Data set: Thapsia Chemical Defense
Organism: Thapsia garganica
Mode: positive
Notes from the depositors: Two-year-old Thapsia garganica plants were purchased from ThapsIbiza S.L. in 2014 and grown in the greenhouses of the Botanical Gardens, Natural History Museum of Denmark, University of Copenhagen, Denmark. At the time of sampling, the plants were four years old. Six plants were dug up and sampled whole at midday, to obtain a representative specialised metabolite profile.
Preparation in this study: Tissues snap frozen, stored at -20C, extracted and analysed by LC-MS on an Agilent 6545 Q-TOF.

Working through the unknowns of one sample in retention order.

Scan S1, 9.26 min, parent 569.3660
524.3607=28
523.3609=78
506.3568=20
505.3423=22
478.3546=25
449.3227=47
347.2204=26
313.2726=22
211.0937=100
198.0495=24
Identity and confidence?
Mass differences fit CH2O2 to 523.3609.

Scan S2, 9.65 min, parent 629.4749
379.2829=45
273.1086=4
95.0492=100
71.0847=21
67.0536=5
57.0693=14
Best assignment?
Ion formula probably C37H66NaO6+.

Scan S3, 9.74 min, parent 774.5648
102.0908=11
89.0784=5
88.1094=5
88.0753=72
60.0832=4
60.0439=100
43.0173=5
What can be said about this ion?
Probably PS 36:0, C42H82NO10P, as [M+H-H2O]+. A better scan would help confirm this.

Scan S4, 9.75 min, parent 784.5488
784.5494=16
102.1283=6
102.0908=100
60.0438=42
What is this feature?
Ion formula probably C43H79NO9P+.

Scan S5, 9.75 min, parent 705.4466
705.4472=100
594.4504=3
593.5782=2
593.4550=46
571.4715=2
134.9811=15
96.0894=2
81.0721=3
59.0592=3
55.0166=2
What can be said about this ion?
Main product ions: 134.9811 CH5NaO4P+, 55.0166 C3H3O+. Ion formula C38H67NaO8P+; adduct and structure open.

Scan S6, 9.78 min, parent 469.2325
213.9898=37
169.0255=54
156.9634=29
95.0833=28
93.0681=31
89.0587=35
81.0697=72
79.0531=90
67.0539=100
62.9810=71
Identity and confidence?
Low-mass fragments fit 89.0587 C4H9O2+, 81.0697 C6H9+, 67.0539 C5H7+. Commonly read as 89.0587 (polyethylene glycol unit), though other structures fit.

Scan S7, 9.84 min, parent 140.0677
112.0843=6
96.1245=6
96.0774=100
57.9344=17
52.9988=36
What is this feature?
Mass differences fit CO2 to 96.0774. Main product ions: 96.0774 C4H11NNa+, 52.9988 CH2NaO+. Ion formula probably C5H11NNaO2+.
Possible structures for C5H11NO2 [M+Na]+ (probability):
- Amyl nitrite, CC(C)CCON=O: 0.28
- something else: 0.72

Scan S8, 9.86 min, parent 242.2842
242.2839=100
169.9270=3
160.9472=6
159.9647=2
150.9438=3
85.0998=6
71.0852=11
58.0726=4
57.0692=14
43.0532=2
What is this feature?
Ion formula C16H36N+; adduct and structure open. Class: Organonitrogen compounds. A better scan would help confirm this.
